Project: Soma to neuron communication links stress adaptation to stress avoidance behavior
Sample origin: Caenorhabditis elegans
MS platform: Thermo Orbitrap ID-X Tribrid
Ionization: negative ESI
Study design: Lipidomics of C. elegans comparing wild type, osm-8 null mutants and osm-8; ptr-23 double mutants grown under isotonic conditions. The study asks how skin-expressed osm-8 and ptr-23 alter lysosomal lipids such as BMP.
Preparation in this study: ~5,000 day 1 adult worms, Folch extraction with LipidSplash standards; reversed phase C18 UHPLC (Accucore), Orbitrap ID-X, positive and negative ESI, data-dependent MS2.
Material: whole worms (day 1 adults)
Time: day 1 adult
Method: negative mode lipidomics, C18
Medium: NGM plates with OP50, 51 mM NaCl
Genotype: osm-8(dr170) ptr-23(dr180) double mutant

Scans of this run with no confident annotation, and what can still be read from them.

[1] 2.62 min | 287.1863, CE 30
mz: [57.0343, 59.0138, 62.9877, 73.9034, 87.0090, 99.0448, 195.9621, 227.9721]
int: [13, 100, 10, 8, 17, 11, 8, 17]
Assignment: Ion C15H27O5-, likely [M-H]- of C15H28O5; structure open. This scan alone may not settle the call. Estimated probability 0.70. The spectrum may be mixed.

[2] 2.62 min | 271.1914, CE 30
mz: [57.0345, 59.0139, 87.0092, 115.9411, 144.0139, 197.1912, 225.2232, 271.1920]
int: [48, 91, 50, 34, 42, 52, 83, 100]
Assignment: Neutral losses: C2H2O3 to 197.1912. Tentative composition C15H27O4-. Estimated probability 0.69. The spectrum may be mixed.

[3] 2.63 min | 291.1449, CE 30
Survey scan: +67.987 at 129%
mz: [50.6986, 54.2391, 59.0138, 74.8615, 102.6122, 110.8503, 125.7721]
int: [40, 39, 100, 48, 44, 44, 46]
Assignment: Tentative composition C13H23O7-. This scan alone may not settle the call. Much of the strong signal is not assigned to this ion.

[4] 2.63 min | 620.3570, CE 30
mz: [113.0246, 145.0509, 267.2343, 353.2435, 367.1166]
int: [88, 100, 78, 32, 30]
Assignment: Tentative composition C30H55NO10P-. This ion alone may not settle the call. Estimated probability 0.72.

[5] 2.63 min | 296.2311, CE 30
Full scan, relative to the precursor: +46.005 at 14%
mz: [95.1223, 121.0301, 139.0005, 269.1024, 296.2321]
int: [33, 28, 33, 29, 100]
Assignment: The ion is C18H31O3-. What was isolated is the M+1 isotope of that ion.

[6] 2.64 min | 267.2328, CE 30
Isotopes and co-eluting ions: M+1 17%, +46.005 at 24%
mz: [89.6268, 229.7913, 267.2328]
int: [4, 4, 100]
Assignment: The ion is C17H31O2-. This scan alone may not settle the call.

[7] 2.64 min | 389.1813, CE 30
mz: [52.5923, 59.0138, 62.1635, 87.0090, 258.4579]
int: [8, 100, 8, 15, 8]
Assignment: Tentative composition C18H29O9-. Estimated probability 0.67. The spectrum may be mixed.

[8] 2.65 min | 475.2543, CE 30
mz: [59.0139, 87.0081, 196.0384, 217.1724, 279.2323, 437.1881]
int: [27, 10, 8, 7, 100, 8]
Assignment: Tentative composition C23H39O10-. This scan alone may not settle the call. Estimated probability 0.83. The spectrum may be mixed.
